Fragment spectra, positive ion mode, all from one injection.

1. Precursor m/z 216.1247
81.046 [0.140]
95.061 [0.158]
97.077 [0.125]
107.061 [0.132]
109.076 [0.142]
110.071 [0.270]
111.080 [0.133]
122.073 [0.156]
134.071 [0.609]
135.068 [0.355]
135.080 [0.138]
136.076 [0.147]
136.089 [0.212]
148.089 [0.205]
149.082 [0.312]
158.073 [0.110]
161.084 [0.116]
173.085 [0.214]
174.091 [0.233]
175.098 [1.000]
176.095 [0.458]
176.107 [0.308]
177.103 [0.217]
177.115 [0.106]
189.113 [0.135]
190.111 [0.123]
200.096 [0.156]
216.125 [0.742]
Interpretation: Ion formula probably C11H14N5+. The call may need more than this one scan. Observed at 7.4 min.

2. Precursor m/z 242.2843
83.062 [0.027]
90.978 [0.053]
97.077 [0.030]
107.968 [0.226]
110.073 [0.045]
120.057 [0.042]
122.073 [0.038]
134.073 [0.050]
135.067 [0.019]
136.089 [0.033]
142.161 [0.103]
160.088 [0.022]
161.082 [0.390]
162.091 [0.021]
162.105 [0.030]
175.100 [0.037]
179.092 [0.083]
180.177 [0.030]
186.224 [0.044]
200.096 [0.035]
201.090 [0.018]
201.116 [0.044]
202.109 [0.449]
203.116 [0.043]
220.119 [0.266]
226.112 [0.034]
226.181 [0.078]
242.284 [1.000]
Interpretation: Ion formula probably C16H36N+. Some main peaks are unassigned, so the spectrum may be mixed. Observed at 7.5 min.

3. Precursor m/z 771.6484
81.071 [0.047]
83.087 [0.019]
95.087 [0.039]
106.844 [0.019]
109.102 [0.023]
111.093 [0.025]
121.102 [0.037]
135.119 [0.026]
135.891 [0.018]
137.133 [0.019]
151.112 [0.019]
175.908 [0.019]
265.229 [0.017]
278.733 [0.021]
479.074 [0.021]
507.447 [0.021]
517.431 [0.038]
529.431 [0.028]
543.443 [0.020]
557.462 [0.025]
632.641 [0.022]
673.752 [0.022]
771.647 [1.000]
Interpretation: Ion formula probably C49H87O6+. Observed at 7.4 min.

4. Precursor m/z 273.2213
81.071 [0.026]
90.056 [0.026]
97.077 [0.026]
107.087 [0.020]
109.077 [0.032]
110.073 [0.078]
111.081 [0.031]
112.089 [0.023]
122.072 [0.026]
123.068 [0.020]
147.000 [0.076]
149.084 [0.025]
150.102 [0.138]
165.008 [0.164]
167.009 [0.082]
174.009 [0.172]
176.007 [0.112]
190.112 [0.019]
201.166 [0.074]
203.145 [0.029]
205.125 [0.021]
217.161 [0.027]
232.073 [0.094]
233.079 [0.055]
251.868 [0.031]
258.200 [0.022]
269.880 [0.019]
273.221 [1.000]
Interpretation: Small ions: 111.081 C7H11O+. Observed at 7.4 min.

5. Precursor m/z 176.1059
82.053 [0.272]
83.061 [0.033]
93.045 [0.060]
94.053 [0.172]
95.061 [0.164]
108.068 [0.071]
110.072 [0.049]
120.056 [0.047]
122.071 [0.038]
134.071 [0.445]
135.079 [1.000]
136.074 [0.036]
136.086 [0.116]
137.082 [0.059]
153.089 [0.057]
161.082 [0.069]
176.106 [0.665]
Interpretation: Small ions: 134.071 C7H8N3+. Observed at 7.4 min.

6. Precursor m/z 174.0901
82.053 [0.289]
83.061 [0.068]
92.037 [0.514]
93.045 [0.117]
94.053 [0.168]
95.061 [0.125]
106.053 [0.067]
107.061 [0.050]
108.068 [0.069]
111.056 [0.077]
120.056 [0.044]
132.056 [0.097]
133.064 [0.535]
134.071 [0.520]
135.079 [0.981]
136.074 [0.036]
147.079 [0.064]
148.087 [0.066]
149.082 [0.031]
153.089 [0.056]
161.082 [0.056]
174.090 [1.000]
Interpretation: Small ions: 134.071 C7H8N3+, 132.056 C7H6N3+, 107.061 C6H7N2+. Observed at 7.4 min.

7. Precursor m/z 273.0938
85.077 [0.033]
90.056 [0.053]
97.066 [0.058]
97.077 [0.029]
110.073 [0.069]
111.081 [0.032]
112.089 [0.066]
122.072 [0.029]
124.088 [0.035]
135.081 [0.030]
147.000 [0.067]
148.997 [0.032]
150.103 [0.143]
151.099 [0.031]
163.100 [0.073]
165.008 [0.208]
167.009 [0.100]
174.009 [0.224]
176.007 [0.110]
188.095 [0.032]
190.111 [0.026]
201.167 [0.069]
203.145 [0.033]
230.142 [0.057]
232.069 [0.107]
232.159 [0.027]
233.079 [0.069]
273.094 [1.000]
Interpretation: Small ions: 135.081 C9H11O+, 111.081 C7H11O+, 97.066 C6H9O+. Observed at 7.4 min.

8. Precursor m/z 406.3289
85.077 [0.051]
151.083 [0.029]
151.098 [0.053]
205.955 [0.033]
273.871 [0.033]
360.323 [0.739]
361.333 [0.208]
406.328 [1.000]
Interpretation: Ion formula probably C23H45NNaO3+. A better scan would help confirm this. (p = 0.86). Observed at 7.4 min.
Fragment ions: 360.323 = C22H43NNaO+ (CH2O2 lost); 406.328 = precursor
Chance of each structure for C23H45NO3 [M+Na]+: 11-(dodecanoylamino)undecanoic acid, CCCCCCCCCCCC(=O)NCCCCCCCCCCC(=O)O (7%); Serinolamide A, CCCCCCCCCCCCCC=CCCC(=O)N(C)C(CO)COC (4%); something else (89%)

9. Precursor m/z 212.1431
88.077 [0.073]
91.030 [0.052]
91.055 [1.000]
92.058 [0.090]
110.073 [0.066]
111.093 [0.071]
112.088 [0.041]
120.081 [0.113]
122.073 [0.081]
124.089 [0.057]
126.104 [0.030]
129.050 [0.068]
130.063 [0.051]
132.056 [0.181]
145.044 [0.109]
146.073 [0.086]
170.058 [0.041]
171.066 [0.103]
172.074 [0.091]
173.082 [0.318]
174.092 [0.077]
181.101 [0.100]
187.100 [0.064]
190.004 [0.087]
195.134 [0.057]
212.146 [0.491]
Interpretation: Likely dibemethine, CN(Cc1ccccc1)Cc1ccccc1 (C15H17N, [M+H]+). (p = 0.77). Observed at 7.4 min.
Fragment ions: 91.055 = C7H7+ benzyl/tropylium; 120.081 = C8H10N+ (*N(C)Cc1ccccc1); 181.101 = C14H13+ (CH5N lost)
Chance of each structure for C15H17N [M+H]+: dibemethine, CN(Cc1ccccc1)Cc1ccccc1 (77%); something else (23%)

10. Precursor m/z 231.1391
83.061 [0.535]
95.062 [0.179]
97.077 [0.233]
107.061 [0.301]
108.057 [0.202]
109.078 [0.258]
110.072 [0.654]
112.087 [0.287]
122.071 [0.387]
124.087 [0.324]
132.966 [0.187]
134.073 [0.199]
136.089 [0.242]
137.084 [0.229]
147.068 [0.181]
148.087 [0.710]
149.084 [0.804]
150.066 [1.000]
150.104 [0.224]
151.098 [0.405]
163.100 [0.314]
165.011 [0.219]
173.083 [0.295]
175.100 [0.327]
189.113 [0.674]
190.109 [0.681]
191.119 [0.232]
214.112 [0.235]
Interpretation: Small ions: 124.087 C6H10N3+, 112.087 C5H10N3+, 110.072 C5H8N3+, 83.061 C4H7N2+. Observed at 7.5 min.

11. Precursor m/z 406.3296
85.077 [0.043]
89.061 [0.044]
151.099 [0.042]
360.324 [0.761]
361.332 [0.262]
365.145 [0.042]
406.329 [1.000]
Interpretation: Ion formula probably C23H45NNaO3+. A better scan would help confirm this. (p = 0.79). Observed at 7.5 min.
Fragment ions: 360.324 = C22H43NNaO+ (CH2O2 lost); 406.329 = precursor
Chance of each structure for C23H45NO3 [M+Na]+: 11-(dodecanoylamino)undecanoic acid, CCCCCCCCCCCC(=O)NCCCCCCCCCCC(=O)O (6%); Serinolamide A, CCCCCCCCCCCCCC=CCCC(=O)N(C)C(CO)COC (3%); something else (91%)

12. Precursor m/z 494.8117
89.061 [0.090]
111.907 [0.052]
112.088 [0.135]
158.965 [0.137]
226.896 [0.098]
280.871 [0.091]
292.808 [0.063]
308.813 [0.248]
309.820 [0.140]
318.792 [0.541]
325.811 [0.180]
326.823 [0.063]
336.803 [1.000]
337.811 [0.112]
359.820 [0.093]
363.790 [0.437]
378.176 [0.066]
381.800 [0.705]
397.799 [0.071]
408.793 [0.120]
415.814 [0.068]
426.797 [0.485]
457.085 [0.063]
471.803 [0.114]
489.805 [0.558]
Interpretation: Likely inorganic or metal-containing ion. (p = 0.80). Observed at 7.4 min.

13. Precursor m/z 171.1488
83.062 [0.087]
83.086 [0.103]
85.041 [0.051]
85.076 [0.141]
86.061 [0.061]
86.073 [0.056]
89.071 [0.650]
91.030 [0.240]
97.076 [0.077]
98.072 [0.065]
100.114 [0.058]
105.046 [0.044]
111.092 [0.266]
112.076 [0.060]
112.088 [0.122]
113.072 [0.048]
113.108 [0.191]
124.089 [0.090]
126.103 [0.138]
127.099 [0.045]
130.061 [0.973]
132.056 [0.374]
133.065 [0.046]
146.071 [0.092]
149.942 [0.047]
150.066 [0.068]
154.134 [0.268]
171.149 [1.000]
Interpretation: Small ions: 126.103 C6H12N3+, 113.108 C6H13N2+, 112.076 C6H10NO+, 111.092 C6H11N2+, 98.072 C4H8N3+, 97.076 C5H9N2+, 89.071 C3H9N2O+, 85.076 C4H9N2+, 83.086 C6H11+. Observed at 7.4 min.

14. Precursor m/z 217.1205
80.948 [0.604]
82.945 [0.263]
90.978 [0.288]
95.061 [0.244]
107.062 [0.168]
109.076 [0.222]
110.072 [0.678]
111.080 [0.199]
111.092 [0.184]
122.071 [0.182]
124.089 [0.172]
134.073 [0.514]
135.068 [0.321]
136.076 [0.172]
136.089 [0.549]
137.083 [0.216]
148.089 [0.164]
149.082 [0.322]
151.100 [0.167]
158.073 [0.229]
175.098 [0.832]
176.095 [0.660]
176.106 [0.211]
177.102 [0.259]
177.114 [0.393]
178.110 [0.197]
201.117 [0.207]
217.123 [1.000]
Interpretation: Small ions: 137.083 C6H9N4+, 122.071 C6H8N3+, 111.092 C6H11N2+, 110.072 C5H8N3+, 109.076 C6H9N2+, 95.061 C5H7N2+. Observed at 7.5 min.

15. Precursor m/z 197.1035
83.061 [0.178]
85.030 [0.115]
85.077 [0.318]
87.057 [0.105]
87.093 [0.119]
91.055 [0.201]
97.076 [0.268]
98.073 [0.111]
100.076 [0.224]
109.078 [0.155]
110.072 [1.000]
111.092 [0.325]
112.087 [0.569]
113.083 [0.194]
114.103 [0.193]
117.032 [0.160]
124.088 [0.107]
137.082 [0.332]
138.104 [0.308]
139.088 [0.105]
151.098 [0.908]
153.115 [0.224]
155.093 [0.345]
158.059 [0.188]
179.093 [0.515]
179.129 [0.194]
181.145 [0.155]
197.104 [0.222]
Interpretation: Likely formula C8H12N4O2 ([M+H]+, ion C8H13N4O2+). (p = 0.84). Observed at 7.4 min.
Fragment ions: 83.061 = C4H7N2+; 85.077 = C4H9N2+; 97.076 = C5H9N2+; 100.076 = C5H10NO+ (C3H3N3O lost); 110.072 = C5H8N3+ (C3H5NO2 lost); 111.092 = C6H11N2+ (C2H2N2O2 lost); 112.087 = C5H10N3+ (C3H3NO2 lost); 113.083 = C4H9N4+ (C4H4O2 lost); 114.103 = C5H12N3+ (C3HNO2 lost); 137.082 = C6H9N4+ (C2H4O2 lost); 151.098 = C7H11N4+ (CH2O2 lost); 155.093 = C6H11N4O+ (C2H2O lost); 179.093 = C8H11N4O+ (H2O lost); 197.104 = precursor
Chance of each structure for C8H12N4O2 [M+H]+: 2-acetamido-3-(1H-imidazol-5-yl)propanamide, CC(=O)NC(Cc1cnc[nH]1)C(N)=O (9%); N-acetyl-2-amino-3-(1H-imidazol-5-yl)propanamide, CC(=O)NC(=O)C(N)Cc1cnc[nH]1 (6%); CC(=N)NC(Cc1cnc[nH]1)C(=O)O (in silico) (3%); something else (82%)

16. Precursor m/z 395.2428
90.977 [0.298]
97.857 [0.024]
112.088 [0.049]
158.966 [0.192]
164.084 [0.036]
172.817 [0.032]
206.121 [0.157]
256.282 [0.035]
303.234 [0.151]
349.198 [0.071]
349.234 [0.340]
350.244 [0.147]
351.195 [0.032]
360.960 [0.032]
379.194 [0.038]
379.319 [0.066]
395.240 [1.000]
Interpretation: Ion formula probably C20H36NaO6+. Observed at 7.5 min.

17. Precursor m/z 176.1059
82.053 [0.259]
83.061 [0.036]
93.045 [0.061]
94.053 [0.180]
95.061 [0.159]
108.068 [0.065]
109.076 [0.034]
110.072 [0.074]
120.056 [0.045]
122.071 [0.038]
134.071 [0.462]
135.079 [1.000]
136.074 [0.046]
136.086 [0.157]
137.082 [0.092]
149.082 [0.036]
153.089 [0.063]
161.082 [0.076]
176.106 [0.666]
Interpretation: Small ions: 134.071 C7H8N3+, 110.072 C5H8N3+. Observed at 7.5 min.

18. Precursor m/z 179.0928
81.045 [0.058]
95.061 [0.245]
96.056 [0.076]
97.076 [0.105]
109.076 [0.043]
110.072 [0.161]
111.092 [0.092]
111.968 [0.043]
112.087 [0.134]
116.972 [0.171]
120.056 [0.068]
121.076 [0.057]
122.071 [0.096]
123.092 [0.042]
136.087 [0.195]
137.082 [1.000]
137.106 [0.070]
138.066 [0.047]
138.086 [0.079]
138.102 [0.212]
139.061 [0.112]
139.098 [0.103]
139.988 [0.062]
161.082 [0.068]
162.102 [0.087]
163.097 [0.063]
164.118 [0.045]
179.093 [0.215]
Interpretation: Likely formula C8H10N4O ([M+H]+, ion C8H11N4O+). (p = 0.83). Observed at 7.4 min.
Fragment ions: 81.045 = C4H5N2+ (C4H6N2O lost); 95.061 = C5H7N2+ (C3H4N2O lost); 96.056 = C4H6N3+ (C4H5NO lost); 97.076 = C5H9N2+ (C3H2N2O lost); 109.076 = C6H9N2+ (C2H2N2O lost); 110.072 = C5H8N3+ (C3H3NO lost); 111.092 = C6H11N2+ (C2N2O lost); 112.087 = C5H10N3+ (C3HNO lost); 120.056 = C6H6N3+ (C2H5NO lost); 121.076 = C7H9N2+ (CH2N2O lost); 122.071 = C6H8N3+ (C2H3NO lost); 123.092 = C7H11N2+ (CN2O lost); 136.087 = C7H10N3+ (HNCO lost); 137.082 = C6H9N4+ (C2H2O lost); 138.066 = C6H8N3O+ (C2H3N lost); 139.061 = C5H7N4O+ (C3H4 lost); 161.082 = C8H9N4+ (H2O lost); 179.093 = precursor

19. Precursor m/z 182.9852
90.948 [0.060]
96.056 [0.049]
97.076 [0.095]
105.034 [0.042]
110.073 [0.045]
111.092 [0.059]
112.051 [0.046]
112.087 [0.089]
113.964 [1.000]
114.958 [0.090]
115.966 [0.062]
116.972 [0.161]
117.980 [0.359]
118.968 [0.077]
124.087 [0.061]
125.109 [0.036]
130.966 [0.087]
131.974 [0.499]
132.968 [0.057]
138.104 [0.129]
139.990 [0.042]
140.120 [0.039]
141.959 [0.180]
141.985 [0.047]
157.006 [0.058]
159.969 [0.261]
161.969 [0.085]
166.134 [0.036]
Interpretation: Likely inorganic or metal-containing ion. (p = 0.80). Observed at 7.5 min.

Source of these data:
Species: Homo sapiens
Instrument: Q Exactive
Preparation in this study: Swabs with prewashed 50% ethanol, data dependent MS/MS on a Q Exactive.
Extract: 50% ethanol swab
Material: skin or object surface swab
Study: MS Group 4 Person 4.1 through 4.4
MassIVE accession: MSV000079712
